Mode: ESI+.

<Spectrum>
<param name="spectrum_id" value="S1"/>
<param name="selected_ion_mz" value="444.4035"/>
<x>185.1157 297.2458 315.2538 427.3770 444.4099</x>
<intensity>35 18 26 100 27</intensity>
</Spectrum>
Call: C26H54NO4+; most likely C26H50O4 as [M+NH4]+. No structure assigned. A better scan would help confirm this. (p = 0.77). Retention 5.6 min.
Assigned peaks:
  315.2538 C18H35O4+
  427.3770 C26H51O4+ (loss of NH3)
  444.4099 precursor
Candidates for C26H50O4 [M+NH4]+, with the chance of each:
  25% Dioctyl sebacate, CCCCCCCCOC(=O)CCCCCCCCC(=O)OCCCCCCCC
  7% bis (2ethylhexyl) sebacate, CCCCC(CC)COC(=O)CCCCCCCCC(=O)OCC(CC)CCCC
  5% bis(6-methylheptyl) decanedioate, CC(C)CCCCCOC(=O)CCCCCCCCC(=O)OCCCCCC(C)C
  63% not listed

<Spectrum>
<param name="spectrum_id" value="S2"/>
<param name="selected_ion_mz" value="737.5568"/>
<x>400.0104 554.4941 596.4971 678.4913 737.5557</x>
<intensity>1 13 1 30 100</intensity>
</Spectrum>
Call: The ion is C40H79N2NaO6P+. A better scan would help confirm this. Retention 5.7 min.

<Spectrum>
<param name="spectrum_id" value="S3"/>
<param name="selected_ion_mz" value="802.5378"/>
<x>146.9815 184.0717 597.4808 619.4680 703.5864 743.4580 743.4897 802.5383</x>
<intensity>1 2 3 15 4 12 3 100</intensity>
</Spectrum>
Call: Probably PC 36:5, C44H78NO8P, as [M+Na]+. (p = 0.84). Retention 5.7 min.
Assigned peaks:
  146.9815 C2H5NaO4P+
  743.4897 C41H71NNaO7P+•
  802.5383 precursor

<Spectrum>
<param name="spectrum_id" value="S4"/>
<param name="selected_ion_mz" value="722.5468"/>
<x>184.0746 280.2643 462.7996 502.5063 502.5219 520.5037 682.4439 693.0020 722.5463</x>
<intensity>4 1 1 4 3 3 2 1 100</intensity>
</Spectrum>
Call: Best ion formula, uncertain: C40H78NNaO6P+. This ion alone may not settle the call. (p = 0.89). Retention 5.8 min.
Assigned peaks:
  280.2643 C18H34NO+
  722.5463 precursor

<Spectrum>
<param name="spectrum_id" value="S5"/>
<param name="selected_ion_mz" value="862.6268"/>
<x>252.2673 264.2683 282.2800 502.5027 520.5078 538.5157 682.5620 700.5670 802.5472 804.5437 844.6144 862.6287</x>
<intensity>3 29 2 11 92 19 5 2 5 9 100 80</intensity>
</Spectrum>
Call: Tentatively the lipid Hex2Cer 34:1;O2 (C46H87NO13, [M+H]+). (p = 0.67). Retention 5.8 min.
Assigned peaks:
  264.2683 C18H34N+
  520.5078 C34H66NO2+
  682.5620 C40H76NO7+
  804.5437 C42H78NO13+ (loss of C4H10)
  844.6144 C46H86NO12+ (loss of H2O)
  862.6287 precursor

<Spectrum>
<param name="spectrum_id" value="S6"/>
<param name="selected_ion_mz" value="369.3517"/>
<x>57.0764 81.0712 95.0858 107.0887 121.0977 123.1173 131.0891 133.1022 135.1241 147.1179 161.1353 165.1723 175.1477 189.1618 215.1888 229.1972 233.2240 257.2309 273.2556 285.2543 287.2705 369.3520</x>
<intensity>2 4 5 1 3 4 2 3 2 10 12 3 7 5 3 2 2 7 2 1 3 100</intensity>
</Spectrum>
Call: The ion is C27H45+. Retention 6.0 min.

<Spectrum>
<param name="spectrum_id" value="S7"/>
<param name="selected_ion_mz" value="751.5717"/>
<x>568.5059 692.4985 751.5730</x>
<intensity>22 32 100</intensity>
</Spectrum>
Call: C41H81N2NaO6P+; most likely C41H81N2O6P as [M+Na]+. No structure assigned. Likely class: Sphingolipids. (p = 0.89). Retention 6.0 min.
Assigned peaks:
  568.5059 C36H67NNaO2+
  692.4985 C38H72NNaO6P+ (loss of C3H9N)
  751.5730 precursor

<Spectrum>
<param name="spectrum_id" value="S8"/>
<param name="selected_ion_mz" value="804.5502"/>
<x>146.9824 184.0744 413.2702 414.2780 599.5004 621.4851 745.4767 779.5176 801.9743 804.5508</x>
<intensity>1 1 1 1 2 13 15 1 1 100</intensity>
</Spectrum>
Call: C44H80NNaO8P+; most likely C44H80NO8P as [M+Na]+. No structure assigned. Likely class: Glycerophospholipids. (p = 0.73). Retention 6.1 min.
Assigned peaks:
  146.9824 C2H5NaO4P+
  413.2702 C26H37O4+
  599.5004 C37H68NaO4+
  745.4767 C41H71NaO8P+ (loss of C3H9N)
  804.5508 precursor

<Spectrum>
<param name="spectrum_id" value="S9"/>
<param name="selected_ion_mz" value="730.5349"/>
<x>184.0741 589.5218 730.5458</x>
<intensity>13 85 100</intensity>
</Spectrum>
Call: Best ion formula, uncertain: C40H77NO8P+. Likely class: Glycerophospholipids. (p = 0.82). Retention 6.6 min.
Assigned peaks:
  184.0741 C5H15NO4P+
  589.5218 C38H69O4+
  730.5458 precursor

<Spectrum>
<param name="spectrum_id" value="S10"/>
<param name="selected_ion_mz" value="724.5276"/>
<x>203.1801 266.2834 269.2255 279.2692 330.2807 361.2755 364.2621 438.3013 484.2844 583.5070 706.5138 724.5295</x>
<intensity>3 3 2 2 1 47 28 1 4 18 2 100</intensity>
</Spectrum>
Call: Tentatively the lipid PE O-36:5 (C41H74NO7P, [M+H]+). (p = 0.59). Retention 6.7 min.
Assigned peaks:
  203.1801 C15H23+
  266.2834 C18H36N+
  279.2692 C19H35O+
  361.2755 C23H37O3+
  484.2844 C25H43NO6P+
  583.5070 C39H67O3+
  724.5295 precursor

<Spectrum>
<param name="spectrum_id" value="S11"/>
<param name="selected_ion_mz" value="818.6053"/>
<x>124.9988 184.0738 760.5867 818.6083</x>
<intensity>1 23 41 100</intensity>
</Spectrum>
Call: Best ion formula, uncertain: C48H85NO7P+. A better scan would help confirm this. Retention 6.7 min.

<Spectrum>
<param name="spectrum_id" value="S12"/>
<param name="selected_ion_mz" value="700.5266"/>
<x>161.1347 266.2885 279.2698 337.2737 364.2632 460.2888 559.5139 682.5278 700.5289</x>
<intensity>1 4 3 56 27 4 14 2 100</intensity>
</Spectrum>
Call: Tentatively the lipid PE O-34:3 (C39H74NO7P, [M+H]+). (p = 0.58). Retention 6.7 min.
Assigned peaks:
  279.2698 C19H35O+
  337.2737 C21H37O3+
  700.5289 precursor

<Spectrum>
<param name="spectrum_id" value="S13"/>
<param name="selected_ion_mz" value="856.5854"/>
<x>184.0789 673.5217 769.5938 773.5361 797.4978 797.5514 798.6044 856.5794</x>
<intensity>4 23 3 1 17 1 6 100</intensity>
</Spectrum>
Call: C48H84NNaO8P+; most likely C48H84NO8P as [M+Na]+. No structure assigned. Retention 6.8 min.

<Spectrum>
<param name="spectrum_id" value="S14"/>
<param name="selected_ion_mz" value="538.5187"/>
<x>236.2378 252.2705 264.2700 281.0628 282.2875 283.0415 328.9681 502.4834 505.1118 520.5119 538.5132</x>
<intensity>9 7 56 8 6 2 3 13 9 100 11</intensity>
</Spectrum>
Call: Tentatively the lipid Cer 34:1;O2 (C34H67NO3, [M+H]+). (p = 0.59). Retention 6.8 min.
Assigned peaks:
  236.2378 C16H30N+
  252.2705 C17H34N+
  264.2700 C18H34N+
  520.5119 C34H66NO2+ (loss of H2O)

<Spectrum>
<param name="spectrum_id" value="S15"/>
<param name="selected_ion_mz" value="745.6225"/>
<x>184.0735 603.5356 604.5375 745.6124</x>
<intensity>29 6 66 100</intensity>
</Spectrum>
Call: The ion is C42H86N2O6P+. Retention 6.9 min.

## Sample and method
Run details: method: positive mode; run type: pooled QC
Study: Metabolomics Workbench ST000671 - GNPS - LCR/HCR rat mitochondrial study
